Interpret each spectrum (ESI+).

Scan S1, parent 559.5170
59.0611;2(C2H7N2+) 64.9778;1 71.0858;1(C5H11+) 80.9479;10 89.0596;5 101.0710;11(C4H9N2O+) 133.0854;2 151.0206;1 387.0887;2 514.3718;1 519.2583;2 529.9327;2 559.5173;100(C34H68N2NaO2+ precursor).
Call: Tentatively N-[2-(hexadecanoylamino)ethyl]hexadecanamide, CCCCCCCCCCCCCCCC(=O)NCCNC(=O)CCCCCCCCCCCCCCC or a related isomer (C34H68N2O2, [M+Na]+). This ion alone may not settle the call. Estimated probability 0.62. RT = 338 s

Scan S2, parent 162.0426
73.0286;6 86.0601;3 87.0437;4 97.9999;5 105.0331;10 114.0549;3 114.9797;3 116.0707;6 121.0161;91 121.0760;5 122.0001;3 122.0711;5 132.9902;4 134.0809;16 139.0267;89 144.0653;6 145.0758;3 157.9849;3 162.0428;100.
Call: Reads as calcium adduct ion (CaC2H10N4O2+). Estimated probability 0.67. RT = 331 s

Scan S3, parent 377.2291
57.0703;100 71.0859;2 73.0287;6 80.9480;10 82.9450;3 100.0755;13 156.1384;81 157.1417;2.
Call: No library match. Formula candidates: C17H33N2O7+, score 0.08. Fragments with one fitting formula: 156.1384 C9H18NO+, 100.0755 C5H10NO+, 73.0287 C3H5O2+, 57.0703 C4H9+. RT = 333 s

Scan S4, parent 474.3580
57.0706;3 69.0703;5(C5H9+) 80.9484;4 81.0702;6(C6H9+) 83.0860;4 87.0445;4 89.0602;3 95.0855;55(C7H11+) 109.0648;11(C7H9O+) 109.1013;8(C8H13+) 111.1173;4 121.1017;3 123.1169;6(C9H15+) 127.0760;3 137.1329;3 145.1019;4 191.1069;8(C12H15O2+) 207.2106;7(C15H27+) 251.0471;6 257.2266;4 285.2235;3 303.2314;100(C20H31O2+) 304.2350;9 307.1098;3 321.2436;4 331.2643;6(C22H35O2+) 363.1730;6 447.3487;3.
Call: Tentative composition C29H48NO4+. Estimated probability 0.86. RT = 337 s

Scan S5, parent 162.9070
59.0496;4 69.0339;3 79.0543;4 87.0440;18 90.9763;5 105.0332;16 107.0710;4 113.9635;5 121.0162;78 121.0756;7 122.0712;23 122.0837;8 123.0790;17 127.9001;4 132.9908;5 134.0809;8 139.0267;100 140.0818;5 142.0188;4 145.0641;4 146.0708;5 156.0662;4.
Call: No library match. Formula: undetermined. RT = 332 s

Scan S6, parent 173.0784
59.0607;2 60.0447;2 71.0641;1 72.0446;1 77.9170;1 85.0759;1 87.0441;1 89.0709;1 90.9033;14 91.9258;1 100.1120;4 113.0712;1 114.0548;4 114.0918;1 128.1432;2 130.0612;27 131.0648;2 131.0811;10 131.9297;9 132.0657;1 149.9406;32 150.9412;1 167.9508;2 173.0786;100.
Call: Tentative composition C6H14NaO4+. This ion alone may not settle the call. RT = 329 s

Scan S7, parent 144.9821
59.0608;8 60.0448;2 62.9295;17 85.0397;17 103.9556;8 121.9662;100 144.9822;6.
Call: Likely inorganic or metal-containing ion. A better scan would help confirm this. Estimated probability 0.78. RT = 330 s

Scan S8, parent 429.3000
57.0703;3 69.0702;6(C5H9+) 80.9481;4 81.0701;10(C6H9+) 83.0856;4 93.0701;3 95.0856;100(C7H11+) 96.0889;3 97.1012;4 107.0856;4 109.0648;20(C7H9O+) 109.1012;11(C8H13+) 111.1170;4 121.1014;4 123.1167;8(C9H15+) 131.0855;4(C10H11+) 133.1015;3 137.1324;5(C10H17+) 145.1011;8(C11H13+) 149.0597;3 151.1482;3 159.1173;3 191.1068;9(C12H15O2+) 207.2107;11(C15H27+) 257.2261;6(C19H29+) 285.2206;4 303.2314;91(C20H31O2+) 304.2346;7.
Call: Tentatively CC(C)CCCC(C)C1CCC2C(=CC(=O)OC3(C)CCC=CC3=O)C(=O)CCC21C or a related isomer (C27H40O4, [M+H]+). Class: Prenol lipids. Estimated probability 0.50. RT = 337 s.
Possible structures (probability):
- CC(C)CCCC(C)C1CCC2C(=CC(=O)OC3(C)CCC=CC3=O)C(=O)CCC21C as [M+H]+ (0.40)
- CC(C)CCCC(C)C1CCC2C(=CC(=O)OC3(C)CCC(O)CC3=O)C(=O)CCC21C as [M+H-H2O]+ (0.05)
- not listed (0.55)

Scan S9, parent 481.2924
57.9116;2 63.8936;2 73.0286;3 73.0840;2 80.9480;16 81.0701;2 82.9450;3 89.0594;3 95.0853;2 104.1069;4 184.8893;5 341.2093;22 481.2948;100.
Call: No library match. Formula: undetermined. Fragments with one fitting formula: 104.1069 C5H14NO+, 95.0853 C7H11+, 89.0594 C4H9O2+, 81.0701 C6H9+, 73.0286 C3H5O2+. RT = 336 s

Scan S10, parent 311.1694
59.0518;2 62.9886;2 69.0705;3 71.0858;3 73.0287;93(C3H5O2+) 80.9479;26 82.9450;13 87.0442;4(C4H7O2+) 89.0597;100(C4H9O2+) 133.0858;35(C6H13O3+) 177.1121;11(C8H17O4+) 184.8891;13 193.8613;3 233.8956;2 236.9373;3 239.1496;9(C10H23O6+ (loss of C3H4O2)) 270.2817;3 270.3154;16 283.1757;13(C12H27O7+ (loss of CO)).
Call: Ion C13H27O8+, likely [M+H]+ of C13H26O8; structure open. Estimated probability 0.88. RT = 332 s.
Possible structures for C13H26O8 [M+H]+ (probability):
- O=COCCOCCOCCOCCOCCOCCO (0.51)
- not listed (0.49)

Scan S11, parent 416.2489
69.0704;2 71.0862;3 73.0287;44(C3H5O2+) 80.9483;10 81.0703;2 82.9452;3 87.0444;7(C4H7O2+) 89.0598;100(C4H9O2+) 90.0634;3 95.0859;3 121.1015;3 133.0861;56(C6H13O3+) 134.0894;3 145.1014;2 177.1129;11(C8H17O4+) 184.8893;2 189.0919;8(C12H13O2+) 205.1078;2 283.1738;2 327.2010;2 371.2279;12(C16H35O9+ (loss of CH3NO)) 397.3091;10 398.3172;9.
Call: Ion C17H38NO10+, likely [M+NH4]+ of C17H34O10; structure open. Class: Carboxylic acids and derivatives. Estimated probability 0.87. RT = 331 s.
Possible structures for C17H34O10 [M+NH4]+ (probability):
- O=COCCOCCOCCOCCOCCOCCOCCOCCO (in silico) (0.21)
- not listed (0.79)

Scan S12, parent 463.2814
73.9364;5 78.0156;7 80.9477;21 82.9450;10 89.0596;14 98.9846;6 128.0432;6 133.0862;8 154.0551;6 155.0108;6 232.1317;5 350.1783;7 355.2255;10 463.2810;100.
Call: Tentative composition C28H40NaO4+. This ion alone may not settle the call. RT = 330 s

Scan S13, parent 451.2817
80.9479;2 82.9449;1 131.0463;1 343.2248;19(C20H32NaO3+) 344.2278;2 451.2818;100(C27H40NaO4+ precursor).
Call: Ion C27H40NaO4+, likely [M+Na]+ of C27H40O4; structure open. Class: Prenol lipids. This ion alone may not settle the call. Estimated probability 0.77. RT = 338 s

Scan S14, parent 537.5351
80.9480;4 104.1070;3 281.2949;31(C18H37N2+) 282.2785;100(C18H36NO+) 283.2822;10 299.3051;24(C18H39N2O+) 537.5384;5(C34H69N2O2+ precursor).
Call: Tentatively N-[2-(hexadecanoylamino)ethyl]hexadecanamide, CCCCCCCCCCCCCCCC(=O)NCCNC(=O)CCCCCCCCCCCCCCC or a related isomer (C34H68N2O2, [M+H]+). Class: Fatty Acyls. Estimated probability 0.68. RT = 335 s.
Possible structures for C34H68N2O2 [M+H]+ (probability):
- N-[2-(hexadecanoylamino)ethyl]hexadecanamide, CCCCCCCCCCCCCCCC(=O)NCCNC(=O)CCCCCCCCCCCCCCC (0.68)
- not listed (0.32)

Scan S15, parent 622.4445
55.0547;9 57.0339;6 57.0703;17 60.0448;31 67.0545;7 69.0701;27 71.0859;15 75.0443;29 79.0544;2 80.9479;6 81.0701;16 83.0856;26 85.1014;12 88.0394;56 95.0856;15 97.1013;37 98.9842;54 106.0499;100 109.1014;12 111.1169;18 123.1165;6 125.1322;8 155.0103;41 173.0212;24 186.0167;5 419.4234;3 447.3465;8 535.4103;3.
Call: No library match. Formula candidates: C32H65NO8P+, score 0.68. If right, neutral C32H64NO8P, [M+H]+. If C32H65NO8P+: peaks explained: 186.0167 C3H9NO6P+, 173.0212 C3H10O6P+, 155.0103 C3H8O5P+, 125.1322 C9H17+, 123.1165 C9H15+, 111.1169 C8H15+, 109.1014 C8H13+, 106.0499 C3H8NO3+, 98.9842 H4O4P+, 97.1013 C7H13+, 95.0856 C7H11+, 88.0394 C3H6NO2+, 85.1014 C6H13+, 83.0856 C6H11+, 81.0701 C6H9+, 75.0443 C3H7O2+, 71.0859 C5H11+, 69.0701 C5H9+, 67.0545 C5H7+, 60.0448 C2H6NO+, 57.0703 C4H9+, 57.0339 C3H5O+, 55.0547 C4H7+. RT = 337 s

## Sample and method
Source given for the study: environmental samples
MS platform: Q Exactive
Preparation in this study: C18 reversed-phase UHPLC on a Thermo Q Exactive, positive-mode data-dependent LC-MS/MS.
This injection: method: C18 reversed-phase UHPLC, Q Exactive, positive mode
Study: EMP 500 Metabolomics
Keywords: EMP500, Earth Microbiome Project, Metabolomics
